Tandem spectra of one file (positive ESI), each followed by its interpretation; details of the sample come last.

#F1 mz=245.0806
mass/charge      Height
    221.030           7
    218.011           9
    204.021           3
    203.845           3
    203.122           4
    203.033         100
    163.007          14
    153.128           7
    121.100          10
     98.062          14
Precursor loses C3H6 to 203.033. Fragments with one fitting formula: 98.062 C5H8NO+. RT 0.8 min.

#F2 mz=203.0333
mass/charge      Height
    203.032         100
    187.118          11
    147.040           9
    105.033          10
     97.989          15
Ion formula probably C11H7O4+. RT 0.8 min.

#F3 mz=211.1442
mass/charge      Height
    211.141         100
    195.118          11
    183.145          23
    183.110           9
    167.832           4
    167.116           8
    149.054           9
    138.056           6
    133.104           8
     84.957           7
Ion formula probably C11H19N2O2+. This scan alone may not settle the call. RT 0.8 min.

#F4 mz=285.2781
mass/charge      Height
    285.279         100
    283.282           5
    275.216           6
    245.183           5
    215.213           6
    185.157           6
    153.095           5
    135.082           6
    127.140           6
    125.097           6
No annotation. RT 0.8 min.

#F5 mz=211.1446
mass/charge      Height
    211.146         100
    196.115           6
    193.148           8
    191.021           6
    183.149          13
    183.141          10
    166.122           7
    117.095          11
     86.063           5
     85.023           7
Ion formula probably C11H19N2O2+. This scan alone may not settle the call. RT 0.8 min.

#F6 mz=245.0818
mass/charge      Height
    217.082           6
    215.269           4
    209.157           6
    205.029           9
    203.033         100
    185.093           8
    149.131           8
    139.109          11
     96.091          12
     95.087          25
Tentative formulas, best first: C14H13O4+ 0.33. Fragments with one fitting formula: 95.087 C7H11+. RT 0.9 min.

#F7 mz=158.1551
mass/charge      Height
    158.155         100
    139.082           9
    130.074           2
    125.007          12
Ion formula probably C9H20NO+. Possibly formed in the source. RT 0.9 min.

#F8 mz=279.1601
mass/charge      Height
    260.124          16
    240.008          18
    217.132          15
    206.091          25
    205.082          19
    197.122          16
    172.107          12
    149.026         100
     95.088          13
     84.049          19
Ion formula probably C16H23O4+. Some main peaks are unassigned, so the spectrum may be mixed. RT 0.9 min.

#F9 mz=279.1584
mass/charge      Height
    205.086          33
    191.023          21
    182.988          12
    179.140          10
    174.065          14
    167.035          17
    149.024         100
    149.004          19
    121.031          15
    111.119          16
[M+H]+ of C16H22O4; a weak lead is Dibutyl phthalate, CCCCOC(=O)c1ccccc1C(=O)OCCCC or something close to it. Class: Benzene and substituted derivatives. (p = 0.61). RT 0.9 min.
Candidates for C16H22O4 [M+H]+, with the chance of each: Dibutyl phthalate, CCCCOC(=O)c1ccccc1C(=O)OCCCC, p=17%; Diisobutyl phthalate, CC(C)COC(=O)c1ccccc1C(=O)OCC(C)C, p=6%; Butyl isobutyl phthalate, CCCCOC(=O)c1ccccc1C(=O)OCC(C)C, p=5%; Octyl hydrogen phthalate, CCCCCCCCOC(=O)c1ccccc1C(=O)O, p=4%; something else, p=68%
Peaks: 149.024: C8H5O3+; 167.035: C8H7O4+; 205.086: C12H13O3+

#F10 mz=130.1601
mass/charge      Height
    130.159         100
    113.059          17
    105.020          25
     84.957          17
Ion formula probably C8H20N+. This scan alone may not settle the call. RT 0.9 min.

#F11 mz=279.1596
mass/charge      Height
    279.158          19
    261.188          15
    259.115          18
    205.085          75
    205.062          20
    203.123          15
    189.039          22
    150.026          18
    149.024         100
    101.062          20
[M+H]+ of C16H22O4; a weak lead is Dibutyl phthalate, CCCCOC(=O)c1ccccc1C(=O)OCCCC or something close to it. RT 0.9 min.

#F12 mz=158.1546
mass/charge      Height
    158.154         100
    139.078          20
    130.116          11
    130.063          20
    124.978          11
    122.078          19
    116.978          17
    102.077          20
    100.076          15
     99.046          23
Ion formula probably C9H20NO+. Possibly formed in the source. RT 0.9 min.

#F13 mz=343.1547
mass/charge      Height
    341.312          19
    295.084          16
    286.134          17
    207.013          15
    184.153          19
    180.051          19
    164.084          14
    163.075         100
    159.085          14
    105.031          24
Likely Di(propylene glycol) dibenzoate, CC(COCC(C)OC(=O)c1ccccc1)OC(=O)c1ccccc1 (C20H22O5, [M+H]+). RT 1.0 min.

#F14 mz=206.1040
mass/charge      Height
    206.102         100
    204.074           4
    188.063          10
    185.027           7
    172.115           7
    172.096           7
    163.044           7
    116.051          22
Ion formula probably C9H20NS2+. RT 1.0 min.

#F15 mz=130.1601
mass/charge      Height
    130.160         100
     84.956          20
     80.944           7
Ion formula probably C8H20N+. This scan alone may not settle the call. RT 1.0 min.

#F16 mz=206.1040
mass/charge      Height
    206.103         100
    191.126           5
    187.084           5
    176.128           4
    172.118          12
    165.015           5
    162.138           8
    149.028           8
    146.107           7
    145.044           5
Ion formula probably C9H20NS2+. This scan alone may not settle the call. RT 1.0 min.

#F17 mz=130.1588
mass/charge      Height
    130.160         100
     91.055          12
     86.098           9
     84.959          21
Ion formula probably C8H20N+. RT 1.0 min.

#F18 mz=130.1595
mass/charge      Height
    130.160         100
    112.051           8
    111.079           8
Ion formula probably C8H20N+. This scan alone may not settle the call. RT 1.1 min.

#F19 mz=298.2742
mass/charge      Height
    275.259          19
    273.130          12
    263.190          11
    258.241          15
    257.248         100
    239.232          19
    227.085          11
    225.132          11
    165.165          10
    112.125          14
Ion formula probably C18H36NO2+. (p = 0.90). RT 1.1 min.
Peaks: 165.165: C12H21+; 257.248: C16H33O2+; 258.241: C15H32NO2+

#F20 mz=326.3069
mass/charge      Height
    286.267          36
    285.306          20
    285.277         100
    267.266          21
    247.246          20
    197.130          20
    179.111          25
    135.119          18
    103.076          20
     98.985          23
The ion is C20H40NO2+. This scan alone may not settle the call. Some main peaks are unassigned, so the spectrum may be mixed. RT 1.1 min.

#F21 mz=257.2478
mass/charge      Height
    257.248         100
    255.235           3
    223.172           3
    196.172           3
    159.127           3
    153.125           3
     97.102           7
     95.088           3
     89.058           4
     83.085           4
Ion formula probably C16H33O2+. Possibly formed in the source. RT 1.1 min.

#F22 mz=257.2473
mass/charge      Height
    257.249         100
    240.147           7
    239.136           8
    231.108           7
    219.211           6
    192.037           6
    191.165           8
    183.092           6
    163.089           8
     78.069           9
Ion formula probably C16H33O2+. This scan alone may not settle the call. RT 1.2 min.

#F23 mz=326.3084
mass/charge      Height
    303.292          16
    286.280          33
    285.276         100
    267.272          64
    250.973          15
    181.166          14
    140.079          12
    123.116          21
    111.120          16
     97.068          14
The ion is C20H40NO2+. This scan alone may not settle the call. Some main peaks are unassigned, so the spectrum may be mixed. RT 1.2 min.

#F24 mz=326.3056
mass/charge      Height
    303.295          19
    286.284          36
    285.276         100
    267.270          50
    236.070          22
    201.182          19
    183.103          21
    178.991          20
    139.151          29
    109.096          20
Ion formula probably C20H40NO2+. RT 1.2 min.

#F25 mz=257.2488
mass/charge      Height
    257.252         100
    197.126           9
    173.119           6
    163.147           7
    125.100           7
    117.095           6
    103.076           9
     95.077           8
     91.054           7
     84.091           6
Unassigned. RT 1.2 min.

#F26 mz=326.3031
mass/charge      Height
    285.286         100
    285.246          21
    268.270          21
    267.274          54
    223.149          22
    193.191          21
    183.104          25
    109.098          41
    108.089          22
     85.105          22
Ion formula probably C20H40NO2+. Some main peaks are unassigned, so the spectrum may be mixed. RT 1.3 min.

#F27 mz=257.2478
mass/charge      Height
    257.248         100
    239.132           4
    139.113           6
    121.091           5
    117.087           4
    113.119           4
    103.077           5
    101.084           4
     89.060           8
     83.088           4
Ion formula probably C16H33O2+. RT 1.3 min.

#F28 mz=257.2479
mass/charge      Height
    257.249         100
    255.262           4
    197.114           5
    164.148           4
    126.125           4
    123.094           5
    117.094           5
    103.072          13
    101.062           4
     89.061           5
Ion formula probably C16H33O2+. RT 1.3 min.

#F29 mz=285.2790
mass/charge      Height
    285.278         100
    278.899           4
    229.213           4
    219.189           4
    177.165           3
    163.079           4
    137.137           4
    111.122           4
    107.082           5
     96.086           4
Ion formula probably C18H37O2+. Possibly formed in the source. RT 1.3 min.

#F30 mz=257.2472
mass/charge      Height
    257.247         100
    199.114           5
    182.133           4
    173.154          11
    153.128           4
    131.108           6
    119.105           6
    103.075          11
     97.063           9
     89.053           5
Ion formula probably C16H33O2+. RT 1.3 min.

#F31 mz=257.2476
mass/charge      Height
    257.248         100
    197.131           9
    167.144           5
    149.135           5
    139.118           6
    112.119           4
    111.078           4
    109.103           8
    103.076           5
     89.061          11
Ion formula probably C16H33O2+. RT 1.4 min.

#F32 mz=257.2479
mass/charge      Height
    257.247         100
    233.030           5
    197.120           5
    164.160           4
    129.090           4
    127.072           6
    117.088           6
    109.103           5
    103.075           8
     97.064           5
Ion formula probably C16H33O2+. RT 1.4 min.

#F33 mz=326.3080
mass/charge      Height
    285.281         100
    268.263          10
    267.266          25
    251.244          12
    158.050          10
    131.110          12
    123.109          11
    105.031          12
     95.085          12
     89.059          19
Ion formula probably C20H40NO2+. This scan alone may not settle the call. (p = 0.75). RT 1.4 min.
Peaks: 95.085: C7H11+; 267.266: C18H35O+; 268.263: C17H34NO+; 285.281: C18H37O2+

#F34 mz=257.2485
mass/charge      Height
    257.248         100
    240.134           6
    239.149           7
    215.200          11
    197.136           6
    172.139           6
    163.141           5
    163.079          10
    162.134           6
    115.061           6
Ion formula probably C16H33O2+. This scan alone may not settle the call. RT 1.4 min.

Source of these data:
Acquired on: maXis
Sample: run type: blank
Study: Staphylococcus healthy skin isolates
